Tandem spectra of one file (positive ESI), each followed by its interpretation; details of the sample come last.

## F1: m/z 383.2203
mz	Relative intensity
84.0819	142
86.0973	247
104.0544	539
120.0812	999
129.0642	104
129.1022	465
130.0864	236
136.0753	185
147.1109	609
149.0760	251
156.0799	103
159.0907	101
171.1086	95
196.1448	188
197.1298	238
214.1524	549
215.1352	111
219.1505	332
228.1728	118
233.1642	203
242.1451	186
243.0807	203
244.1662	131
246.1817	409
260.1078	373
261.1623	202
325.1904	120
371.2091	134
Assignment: Fragments with one fitting formula: 156.0799 C11H10N+, 86.0973 C5H12N+. Possible markers: 86.0973 (leucine or isoleucine immonium). Formula: undetermined. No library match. Eluted at 216 s.

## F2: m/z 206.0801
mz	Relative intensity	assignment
96.9816	57
104.0491	139	C7H6N+
117.0580	82
118.0622	84
119.0555	44
119.0699	70
120.1242	49
128.0496	999	C9H6N+ loss of C2H6O3
129.0495	158
130.0641	56	C9H8N+ loss of C2H4O3
132.0450	108	C8H6NO+ loss of C3H6O2
146.0585	607
147.0678	78
Assignment: Tentatively Methyl oxindole-3-acetate, COC(=O)CC1C(=O)Nc2ccccc21 (C11H11NO3, [M+H]+). Likely class: Indoles and derivatives. Confidence 0.66. Eluted at 232 s.
Chance of each structure for C11H11NO3 [M+H]+: Methyl oxindole-3-acetate, COC(=O)CC1C(=O)Nc2ccccc21: 0.66; 2-(4-oxo-2,3-dihydro-1H-quinolin-2-yl)acetic acid, O=C(O)CC1CC(=O)c2ccccc2N1: 0.04; not listed: 0.30

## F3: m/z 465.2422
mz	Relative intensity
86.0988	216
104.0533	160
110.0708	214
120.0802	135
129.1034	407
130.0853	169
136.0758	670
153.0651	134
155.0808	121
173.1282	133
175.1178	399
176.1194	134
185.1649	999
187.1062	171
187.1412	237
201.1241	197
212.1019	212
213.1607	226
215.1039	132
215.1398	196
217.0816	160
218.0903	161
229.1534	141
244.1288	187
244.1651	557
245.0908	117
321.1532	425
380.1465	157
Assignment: Fragments with one fitting formula: 110.0708 C5H8N3+. Possible markers: 110.0708 (histidine immonium). Candidate ion formulas, none certain: C21H33N6O6+ (score 0.20, explains 77%). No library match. Eluted at 199 s.

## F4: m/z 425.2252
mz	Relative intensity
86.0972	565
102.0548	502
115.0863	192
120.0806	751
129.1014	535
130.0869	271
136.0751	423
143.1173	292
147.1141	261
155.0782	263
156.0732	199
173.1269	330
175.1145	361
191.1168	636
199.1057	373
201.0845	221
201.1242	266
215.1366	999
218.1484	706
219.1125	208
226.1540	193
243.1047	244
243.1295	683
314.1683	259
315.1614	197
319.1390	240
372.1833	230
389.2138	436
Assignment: Fragments with one fitting formula: 130.0869 C6H12NO2+, 115.0863 C5H11N2O+, 102.0548 C4H8NO2+, 86.0972 C5H12N+. Possible markers: 86.0972 (leucine or isoleucine immonium). Formula: undetermined. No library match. Eluted at 187 s.

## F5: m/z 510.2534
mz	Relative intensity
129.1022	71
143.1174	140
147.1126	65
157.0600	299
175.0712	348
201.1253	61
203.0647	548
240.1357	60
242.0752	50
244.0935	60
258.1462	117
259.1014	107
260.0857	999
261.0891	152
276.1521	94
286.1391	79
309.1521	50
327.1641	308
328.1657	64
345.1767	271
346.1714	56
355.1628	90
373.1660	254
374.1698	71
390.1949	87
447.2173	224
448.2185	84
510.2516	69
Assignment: Fragments with one fitting formula: 157.0600 C6H9N2O3+, 147.1126 C6H15N2O2+. Formula: undetermined. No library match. Eluted at 184 s.

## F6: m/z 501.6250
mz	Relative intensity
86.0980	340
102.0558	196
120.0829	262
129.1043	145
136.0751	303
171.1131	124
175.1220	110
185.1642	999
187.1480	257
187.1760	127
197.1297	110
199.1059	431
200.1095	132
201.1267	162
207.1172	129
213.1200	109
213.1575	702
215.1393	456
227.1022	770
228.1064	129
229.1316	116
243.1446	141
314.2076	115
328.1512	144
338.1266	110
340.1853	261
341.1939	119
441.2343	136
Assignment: Fragments with one fitting formula: 102.0558 C4H8NO2+. Formula: undetermined. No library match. Eluted at 247 s.

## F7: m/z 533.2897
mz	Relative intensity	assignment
102.0530	234
110.0709	200	C5H8N3+
117.0701	128	C9H9+
120.0817	235
129.1032	517
136.0742	276	C6H8N4+•
141.0990	152
155.0794	126	C5H9N5O+•
156.0755	210
159.1111	135
173.0924	148	C7H13N2O3+
173.1285	999	C8H17N2O2+
174.1292	186
175.1188	346	C6H15N4O2+
183.1084	141	C4H15N4O4+
185.0887	154
187.1062	196
187.1447	172	C9H19N2O2+
199.1641	133
201.1227	270	C9H17N2O3+
203.1039	147	C9H11N6+
212.1386	123	C10H18N3O2+
213.0857	197
217.0783	133
226.1172	303
240.1327	141
244.1277	189
313.1469	255	C8H21N6O7+
Assignment: Likely formula C22H40N6O9 ([M+H]+, ion C22H41N6O9+). A better scan would help confirm this. Confidence 0.70. Eluted at 187 s.

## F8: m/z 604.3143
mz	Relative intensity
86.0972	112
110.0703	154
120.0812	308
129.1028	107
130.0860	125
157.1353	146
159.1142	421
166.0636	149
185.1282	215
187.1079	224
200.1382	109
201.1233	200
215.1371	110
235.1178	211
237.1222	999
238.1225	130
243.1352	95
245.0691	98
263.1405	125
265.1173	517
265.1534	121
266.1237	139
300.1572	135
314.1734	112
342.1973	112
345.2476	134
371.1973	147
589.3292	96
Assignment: Fragments with one fitting formula: 86.0972 C5H12N+. Formula: undetermined. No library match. Eluted at 233 s.

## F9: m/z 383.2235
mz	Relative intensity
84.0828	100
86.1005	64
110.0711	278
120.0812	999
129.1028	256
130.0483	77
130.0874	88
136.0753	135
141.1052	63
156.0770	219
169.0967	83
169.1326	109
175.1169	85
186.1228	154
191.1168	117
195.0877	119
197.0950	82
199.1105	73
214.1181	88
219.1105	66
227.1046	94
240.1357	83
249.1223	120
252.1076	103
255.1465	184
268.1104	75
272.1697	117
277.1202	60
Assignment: Formula: undetermined. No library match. Eluted at 202 s.

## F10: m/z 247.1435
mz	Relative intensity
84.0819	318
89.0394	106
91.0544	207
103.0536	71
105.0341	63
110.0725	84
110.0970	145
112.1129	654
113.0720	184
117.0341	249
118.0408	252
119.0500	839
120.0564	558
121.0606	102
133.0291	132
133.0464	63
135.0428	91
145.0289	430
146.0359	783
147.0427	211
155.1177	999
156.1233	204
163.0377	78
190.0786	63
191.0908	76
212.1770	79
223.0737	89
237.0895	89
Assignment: Candidate ion formulas, none certain: C14H19N2O2+ (score 0.78, explains 71%). If C14H19N2O2+: peaks explained: 155.1177 C8H15N2O+, 145.0289 C9H5O2+, 133.0291 C8H5O2+, 119.0500 C8H7O+, 117.0341 C8H5O+, 112.1129 C7H14N+, 110.0970 C7H12N+, 105.0341 C7H5O+, 103.0536 C8H7+, 91.0544 C7H7+, 89.0394 C7H5+. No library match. Eluted at 203 s.

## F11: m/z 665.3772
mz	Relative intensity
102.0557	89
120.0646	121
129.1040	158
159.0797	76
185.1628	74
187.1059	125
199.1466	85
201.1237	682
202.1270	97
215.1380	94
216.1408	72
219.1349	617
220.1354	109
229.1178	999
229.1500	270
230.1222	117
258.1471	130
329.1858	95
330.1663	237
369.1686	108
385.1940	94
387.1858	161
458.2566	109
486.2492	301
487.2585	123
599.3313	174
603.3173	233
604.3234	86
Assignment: Fragments with one fitting formula: 120.0646 C4H10NO3+, 102.0557 C4H8NO2+. Formula: undetermined. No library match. Eluted at 221 s.

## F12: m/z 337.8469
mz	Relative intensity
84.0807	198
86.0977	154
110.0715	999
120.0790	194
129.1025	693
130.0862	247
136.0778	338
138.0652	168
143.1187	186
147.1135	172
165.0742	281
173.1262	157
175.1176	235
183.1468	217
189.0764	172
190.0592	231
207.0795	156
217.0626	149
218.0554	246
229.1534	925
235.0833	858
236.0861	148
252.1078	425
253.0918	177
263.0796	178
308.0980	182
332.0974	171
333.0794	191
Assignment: Fragments with one fitting formula: 84.0807 C5H10N+. Possible markers: 84.0807 (lysine or pipecolate immonium). Formula: undetermined. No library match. Eluted at 191 s.

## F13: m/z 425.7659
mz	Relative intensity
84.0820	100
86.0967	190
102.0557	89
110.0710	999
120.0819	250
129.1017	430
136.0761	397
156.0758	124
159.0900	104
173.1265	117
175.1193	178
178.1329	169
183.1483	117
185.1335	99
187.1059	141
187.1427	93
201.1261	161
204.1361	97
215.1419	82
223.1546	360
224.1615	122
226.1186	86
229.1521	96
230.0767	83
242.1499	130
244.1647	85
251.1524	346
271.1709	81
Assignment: Fragments with one fitting formula: 136.0761 C8H10NO+, 110.0710 C5H8N3+, 102.0557 C4H8NO2+, 86.0967 C5H12N+. Possible markers: 136.0761 (tyrosine immonium), 110.0710 (histidine immonium), 86.0967 (leucine or isoleucine immonium). Formula: undetermined. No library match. Eluted at 220 s.

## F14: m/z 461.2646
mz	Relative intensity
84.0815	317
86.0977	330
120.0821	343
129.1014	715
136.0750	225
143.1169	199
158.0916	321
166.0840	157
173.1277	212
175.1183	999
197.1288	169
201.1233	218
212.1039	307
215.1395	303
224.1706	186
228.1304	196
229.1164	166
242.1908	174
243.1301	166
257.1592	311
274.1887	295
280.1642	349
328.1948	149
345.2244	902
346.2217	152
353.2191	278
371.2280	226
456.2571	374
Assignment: Fragments with one fitting formula: 158.0916 C6H12N3O2+, 84.0815 C5H10N+. Possible markers: 84.0815 (lysine or pipecolate immonium). Formula: undetermined. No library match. Eluted at 210 s.

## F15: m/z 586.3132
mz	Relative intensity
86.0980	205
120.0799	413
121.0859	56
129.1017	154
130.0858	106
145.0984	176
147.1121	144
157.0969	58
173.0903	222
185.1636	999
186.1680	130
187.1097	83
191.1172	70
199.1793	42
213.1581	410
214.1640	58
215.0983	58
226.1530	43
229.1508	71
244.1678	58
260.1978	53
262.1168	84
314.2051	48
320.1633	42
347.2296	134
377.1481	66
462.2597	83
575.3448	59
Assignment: Fragments with one fitting formula: 147.1121 C6H15N2O2+. Formula: undetermined. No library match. Eluted at 249 s.

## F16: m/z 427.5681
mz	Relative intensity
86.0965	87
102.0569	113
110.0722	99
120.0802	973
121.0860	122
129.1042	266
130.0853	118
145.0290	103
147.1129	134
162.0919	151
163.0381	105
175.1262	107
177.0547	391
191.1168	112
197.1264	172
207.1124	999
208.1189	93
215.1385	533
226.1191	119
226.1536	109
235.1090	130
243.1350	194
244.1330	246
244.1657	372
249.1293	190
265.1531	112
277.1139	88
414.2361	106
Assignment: Fragments with one fitting formula: 86.0965 C5H12N+. Formula: undetermined. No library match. Eluted at 247 s.

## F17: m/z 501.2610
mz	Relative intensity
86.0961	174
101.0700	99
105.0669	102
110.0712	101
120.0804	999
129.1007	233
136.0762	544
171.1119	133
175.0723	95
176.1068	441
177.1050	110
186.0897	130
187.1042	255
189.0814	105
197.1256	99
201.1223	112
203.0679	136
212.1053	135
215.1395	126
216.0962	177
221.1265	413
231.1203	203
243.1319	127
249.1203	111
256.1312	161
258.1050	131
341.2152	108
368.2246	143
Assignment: Fragments with one fitting formula: 136.0762 C8H10NO+, 101.0700 C4H9N2O+, 86.0961 C5H12N+. Possible markers: 136.0762 (tyrosine immonium), 86.0961 (leucine or isoleucine immonium). Formula: undetermined. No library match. Eluted at 212 s.

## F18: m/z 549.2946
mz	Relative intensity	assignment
86.0973	168	C5H12N+
101.0711	81	C4H9N2O+
116.0702	147	C5H10NO2+
118.0871	140	C5H12NO2+
120.0815	231
129.1016	90
136.0749	107	C8H10NO+
146.0807	322	C6H12NO3+
159.0897	84
189.1209	160
212.1018	136	C9H14N3O3+
213.0834	74	C4H13N4O6+
215.1383	215	C10H19N2O3+
239.1758	88	C13H23N2O2+
242.1521	80
243.1341	178	C11H19N2O4+
259.1640	731	C12H23N2O4+
260.1723	89
263.1375	999	C14H19N2O3+
264.1391	109
267.1736	100	C19H23O+
287.1604	719	C13H23N2O5+
288.1613	79
325.1812	162	C21H25O3+
327.1349	77	C18H19N2O4+
414.2342	72
434.2269	192	C22H32N3O6+
457.2222	74
Assignment: Best ion formula, uncertain: C27H41N4O8+. Confidence 0.63. Eluted at 224 s.

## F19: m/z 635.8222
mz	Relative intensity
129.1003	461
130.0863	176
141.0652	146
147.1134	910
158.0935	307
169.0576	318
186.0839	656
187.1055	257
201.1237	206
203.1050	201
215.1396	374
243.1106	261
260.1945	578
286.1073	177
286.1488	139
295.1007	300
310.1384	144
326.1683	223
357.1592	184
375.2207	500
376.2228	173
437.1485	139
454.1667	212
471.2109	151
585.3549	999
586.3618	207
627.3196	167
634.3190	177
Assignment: Fragments with one fitting formula: 141.0652 C6H9N2O2+. Formula: undetermined. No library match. Eluted at 191 s.

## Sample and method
Organism or sample type: Mus musculus
Mass spectrometer: maXis
Treatment: gavage of Glycocholic acid
Health: healthy
Extract: methanol-water (7:3)
Method: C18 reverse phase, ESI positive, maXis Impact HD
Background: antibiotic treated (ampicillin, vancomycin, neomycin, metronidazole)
Material: caecum
Project: Antibiotic Mice All Tissue
MassIVE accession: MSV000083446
